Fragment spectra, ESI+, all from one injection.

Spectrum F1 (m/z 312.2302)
<81.0702, 3> | <93.0700, 3> | <95.0857, 3> | <98.9843, 100> H4O4P+ | <109.1013, 4> | <155.0469, 12> C4H12O4P+ | <200.2013, 3> | <211.1094, 10> C8H20O4P+ | <239.1492, 2> | <259.2062, 4> | <266.1616, 2> | <267.1723, 5> C12H28O4P+ loss of C2H7N | <277.2162, 8> | <295.2271, 5>
Interpretation: Best ion formula, uncertain: C14H35NO4P+. Likely class: Organic phosphoric acids and derivatives. Retention 10.3 min.
Possible structures for C14H31O4P [M+NH4]+ (probability): dibutyl hexyl phosphate, CCCCCCOP(=O)(OCCCC)OCCCC 0.11; butyl ethyl octyl phosphate, CCCCCCCCOP(=O)(OCC)OCCCC 0.04; not listed 0.85

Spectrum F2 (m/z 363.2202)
<80.9481, 15> | <81.0701, 12> C6H9+ | <83.0858, 9> C6H11+ | <89.0599, 8> | <90.9768, 100> | <93.0698, 14> C7H9+ | <95.0856, 16> C7H11+ | <105.0007, 26> C3H5O2S+ | <105.0336, 11> C7H5O+ | <105.0700, 14> C8H9+ | <107.0858, 11> C8H11+ | <109.1012, 14> C8H13+ | <119.0854, 17> C9H11+ | <133.1013, 12> C10H13+ | <143.0855, 9> C11H11+ | <145.1014, 12> C11H13+ | <147.1169, 9> C11H15+ | <151.0963, 10> C6H15O4+ | <158.9642, 45> | <159.1169, 18> C12H15+ | <160.1247, 15> C12H16+• | <175.1487, 8> C13H19+ | <185.1324, 11> C14H17+ | <200.1551, 11> | <203.1430, 8> | <226.9511, 13> | <263.1476, 17> C16H23OS+ | <346.2491, 10>
Interpretation: Likely formula C18H34O5S ([M+H]+, ion C18H35O5S+). This scan alone may not settle the call. Retention 10.6 min.

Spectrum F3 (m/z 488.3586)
<81.0702, 5> C6H9+ | <85.0653, 4> | <87.0443, 11> C4H7O2+ | <89.0599, 100> | <91.0543, 4> C7H7+ | <93.0700, 8> C7H9+ | <95.0858, 5> C7H11+ | <107.0857, 7> C8H11+ | <112.0754, 4> | <119.0854, 5> C9H11+ | <121.0649, 46> C8H9O+ | <133.0860, 76> | <147.0811, 17> C10H11O+ | <149.0960, 6> C10H13O+ | <154.1225, 5> C9H16NO+ | <161.0963, 4> | <165.0913, 49> C10H13O2+ | <177.1129, 20> | <191.1076, 4> C12H15O2+ | <209.1181, 17> C12H17O3+ | <216.9240, 4> | <233.1905, 35> C16H25O+ (*CCOc1ccc(C(C)(C)CC(C)(C)C)cc1) | <271.1545, 6> C14H23O5+ | <277.2162, 51> | <315.1811, 5> C16H27O6+ | <321.2444, 7> | <359.2065, 56> C18H31O7+ (*c1ccc(OCCOCCOCCOCCOCCOCCO)cc1) | <471.3330, 48> C26H47O7+ loss of NH3
Interpretation: Likely CC(C)(C)CC(C)(C)c1ccc(OCCOCCOCCOCCOCCOCCO)cc1 (C26H46O7, [M+NH4]+). Likely class: Benzene and substituted derivatives. Retention 10.6 min.
Possible structures for C26H46O7 [M+NH4]+ (probability): CC(C)(C)CC(C)(C)c1ccc(OCCOCCOCCOCCOCCOCCO)cc1 0.77; not listed 0.23

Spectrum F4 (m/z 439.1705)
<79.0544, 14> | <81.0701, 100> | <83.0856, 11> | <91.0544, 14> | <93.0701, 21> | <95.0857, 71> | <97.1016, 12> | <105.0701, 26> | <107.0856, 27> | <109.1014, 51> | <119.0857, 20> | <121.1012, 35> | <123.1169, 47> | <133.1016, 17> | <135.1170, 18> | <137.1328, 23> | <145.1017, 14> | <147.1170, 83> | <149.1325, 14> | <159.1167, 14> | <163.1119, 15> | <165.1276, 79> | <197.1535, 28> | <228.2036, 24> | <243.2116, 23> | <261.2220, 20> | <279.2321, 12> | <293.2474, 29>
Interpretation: Small ions: 165.1276 C11H17O+, 163.1119 C11H15O+, 159.1167 C12H15+, 149.1325 C11H17+, 147.1170 C11H15+, 145.1017 C11H13+, 137.1328 C10H17+, 135.1170 C10H15+, 133.1016 C10H13+, 123.1169 C9H15+, 121.1012 C9H13+, 119.0857 C9H11+, 109.1014 C8H13+, 107.0856 C8H11+, 105.0701 C8H9+, 97.1016 C7H13+, 95.0857 C7H11+, 93.0701 C7H9+, 91.0544 C7H7+, 83.0856 C6H11+, 81.0701 C6H9+, 79.0544 C6H7+. Retention 10.7 min.

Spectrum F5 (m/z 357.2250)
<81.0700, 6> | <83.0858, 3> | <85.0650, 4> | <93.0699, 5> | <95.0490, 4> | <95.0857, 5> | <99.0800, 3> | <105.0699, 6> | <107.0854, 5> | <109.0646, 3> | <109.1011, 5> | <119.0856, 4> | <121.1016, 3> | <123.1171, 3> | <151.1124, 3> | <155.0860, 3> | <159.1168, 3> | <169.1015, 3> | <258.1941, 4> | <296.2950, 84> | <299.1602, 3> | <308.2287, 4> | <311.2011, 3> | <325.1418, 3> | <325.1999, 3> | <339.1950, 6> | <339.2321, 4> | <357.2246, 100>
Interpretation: Small ions: 109.1011 C8H13+, 107.0854 C8H11+, 105.0699 C8H9+, 95.0857 C7H11+, 93.0699 C7H9+, 81.0700 C6H9+. Retention 10.0 min.

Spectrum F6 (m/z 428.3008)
<81.0701, 10> C6H9+ | <85.1012, 21> C6H13+ | <87.0442, 100> C4H7O2+ | <89.0598, 9> | <91.0543, 16> C7H7+ | <93.0699, 51> C7H9+ | <95.0856, 12> C7H11+ | <103.0391, 52> C4H7O3+ | <107.0853, 11> C8H11+ | <109.1014, 10> C8H13+ | <111.0803, 11> C7H11O+ | <121.0649, 26> C8H9O+ | <133.0647, 23> C9H9O+ | <135.0806, 40> C9H11O+ | <149.0960, 14> C10H13O+ | <153.0908, 26> C9H13O2+ | <159.0806, 15> C11H11O+ | <161.0963, 15> C11H13O+ | <165.0909, 18> C10H13O2+ | <177.0914, 8> C11H13O2+ | <179.1068, 13> C11H15O2+ | <183.1018, 8> C10H15O3+ | <214.1799, 7> C12H24NO2+ | <221.1172, 69> C13H17O3+ | <239.1286, 20> C13H19O4+ | <271.1538, 8> C14H23O5+ | <285.1334, 46> C14H21O6+ | <325.3307, 27>
Interpretation: Tentatively 2-[2-[2-[2-(4-nonylphenoxy)ethoxy]ethoxy]ethoxy]acetic acid, CCCCCCCCCc1ccc(OCCOCCOCCOCC(=O)O)cc1 or a related isomer (C23H38O6, [M+NH4]+). Retention 10.8 min.
Possible structures for C23H38O6 [M+NH4]+ (probability): 2-[2-[2-[2-(4-nonylphenoxy)ethoxy]ethoxy]ethoxy]acetic acid, CCCCCCCCCc1ccc(OCCOCCOCCOCC(=O)O)cc1 0.13; CCC(C)CCC(CC)c1ccc(OCCOCCOCCOCC(=O)O)cc1 0.04; not listed 0.83

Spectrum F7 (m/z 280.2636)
<81.0701, 76> C6H9+ | <83.0857, 39> C6H11+ | <91.0541, 13> C7H7+ | <93.0701, 19> C7H9+ | <95.0856, 75> C7H11+ | <97.1012, 30> C7H13+ | <100.0757, 15> C5H10NO+ | <105.0700, 14> C8H9+ | <107.0854, 17> C8H11+ | <109.1013, 64> C8H13+ | <114.0914, 13> C6H12NO+ | <119.0857, 22> C9H11+ | <121.1014, 21> C9H13+ | <123.1169, 27> C9H15+ | <133.1013, 30> C10H13+ | <135.1170, 21> C10H15+ | <137.1326, 11> C10H17+ | <147.1169, 18> C11H15+ | <149.0235, 95> | <149.1328, 19> C11H17+ | <150.0268, 100> | <161.1327, 21> | <163.1485, 18> C12H19+ | <175.1483, 15> | <179.1794, 12> C13H23+ | <245.2265, 57> C18H29+ loss of H2O + NH3 | <263.2371, 54> C18H31O+ loss of NH3 | <280.2635, 44> precursor
Interpretation: Composition C18H34NO+; not identified further. Likely class: Fatty Acyls. Retention 10.2 min.

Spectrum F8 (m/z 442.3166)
<81.0698, 3> | <85.1013, 13> C6H13+ | <87.0442, 8> C4H7O2+ | <93.0699, 5> C7H9+ | <93.9360, 3> | <95.0858, 5> C7H11+ | <109.1007, 5> C8H13+ | <115.0872, 3> | <117.0547, 100> C5H9O3+ | <121.0651, 16> C8H9O+ | <161.0804, 4> | <161.0961, 3> | <163.1488, 3> | <165.0911, 16> C10H13O2+ | <221.1170, 7> C13H17O3+ | <229.1788, 3> | <247.2071, 4> | <271.1531, 4> | <277.0565, 4> | <291.2312, 4> | <299.1486, 15> C15H23O6+
Interpretation: Tentatively CCCCCCCCCc1ccc(OCCOCCOCCOCC(=O)OC)cc1 or a related isomer (C24H40O6, [M+NH4]+). Retention 11.1 min.
Possible structures for C24H40O6 [M+NH4]+ (probability): CCCCCCCCCc1ccc(OCCOCCOCCOCC(=O)OC)cc1 0.17; not listed 0.83

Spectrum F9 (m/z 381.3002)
<83.0858, 4> C6H11+ | <89.0598, 21> | <90.0631, 5> | <95.0492, 100> C6H7O+ | <95.0853, 4> C7H11+ | <97.0649, 21> C6H9O+ | <107.0857, 6> C8H11+ | <109.1012, 11> C8H13+ | <113.0598, 66> C6H9O2+ | <119.0858, 6> C9H11+ | <121.1013, 24> C9H13+ | <127.1118, 4> | <133.0859, 8> | <134.0894, 5> | <143.0861, 5> C11H11+ | <145.1014, 6> C11H13+ | <159.1171, 6> C12H15+ | <161.1328, 5> C12H17+ | <163.1120, 4> C11H15O+ | <173.1318, 4> | <185.1326, 9> C14H17+ | <195.1227, 11> | <196.1259, 8> | <203.1433, 13> C14H19O+ | <221.1539, 28> C14H21O2+ | <229.1799, 5> C13H25O3+ | <239.1644, 5> C14H23O3+ | <364.3147, 7>
Interpretation: Best ion formula, uncertain: C23H41O4+. Retention 11.1 min.

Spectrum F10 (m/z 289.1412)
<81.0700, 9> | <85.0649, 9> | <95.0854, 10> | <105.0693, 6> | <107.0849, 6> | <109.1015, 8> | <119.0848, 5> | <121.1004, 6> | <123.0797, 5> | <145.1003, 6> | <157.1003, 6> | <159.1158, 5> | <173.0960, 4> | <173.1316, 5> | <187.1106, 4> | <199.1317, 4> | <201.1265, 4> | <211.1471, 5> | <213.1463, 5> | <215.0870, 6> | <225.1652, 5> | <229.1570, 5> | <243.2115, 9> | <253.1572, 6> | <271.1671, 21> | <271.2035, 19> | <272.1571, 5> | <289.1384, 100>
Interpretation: Small ions: 109.1015 C8H13+, 95.0854 C7H11+, 85.0649 C5H9O+, 81.0700 C6H9+. Retention 10.1 min.

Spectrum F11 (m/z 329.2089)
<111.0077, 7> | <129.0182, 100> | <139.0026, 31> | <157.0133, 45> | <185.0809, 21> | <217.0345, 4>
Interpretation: Composition C19H30NaO3+; not identified further. Another ion of the same compound would help confirm this. Much of the strong signal is not assigned to this ion. Retention 10.9 min.

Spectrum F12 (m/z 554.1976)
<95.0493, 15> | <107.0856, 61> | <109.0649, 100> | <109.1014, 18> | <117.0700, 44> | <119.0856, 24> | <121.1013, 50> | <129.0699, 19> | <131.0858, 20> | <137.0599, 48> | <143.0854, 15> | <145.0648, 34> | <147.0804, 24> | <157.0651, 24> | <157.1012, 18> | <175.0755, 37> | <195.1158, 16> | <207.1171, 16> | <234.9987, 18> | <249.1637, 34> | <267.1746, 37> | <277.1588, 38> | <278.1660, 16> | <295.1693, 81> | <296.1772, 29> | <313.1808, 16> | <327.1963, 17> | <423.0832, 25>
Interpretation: Candidate ion formulas, none certain: C20H38NNaO13P+ (score 0.10, explains 100%). Small ions: 157.1012 C12H13+, 143.0854 C11H11+, 137.0599 C8H9O2+, 131.0858 C10H11+, 129.0699 C10H9+, 121.1013 C9H13+, 119.0856 C9H11+, 117.0700 C9H9+, 109.1014 C8H13+, 109.0649 C7H9O+, 107.0856 C8H11+, 95.0493 C6H7O+. Retention 10.1 min.

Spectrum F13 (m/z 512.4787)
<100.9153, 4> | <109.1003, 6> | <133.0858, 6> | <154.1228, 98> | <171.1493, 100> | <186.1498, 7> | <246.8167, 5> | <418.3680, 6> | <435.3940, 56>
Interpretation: Candidate ion formulas, none certain: C30H62N3O3+ (score 0.78, explains 71%). If right, neutral C30H61N3O3, [M+H]+. If C30H62N3O3+: main product ions: 435.3940 C27H51N2O2+, 186.1498 C10H20NO2+, 171.1493 C9H19N2O+, 154.1228 C9H16NO+, 109.1003 C8H13+. Retention 11.4 min.

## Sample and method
Source given for the study: environmental samples
Acquired on: Q Exactive
Sample: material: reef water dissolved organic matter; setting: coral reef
Title: Moorea2021 Diel PearlJam Recharge
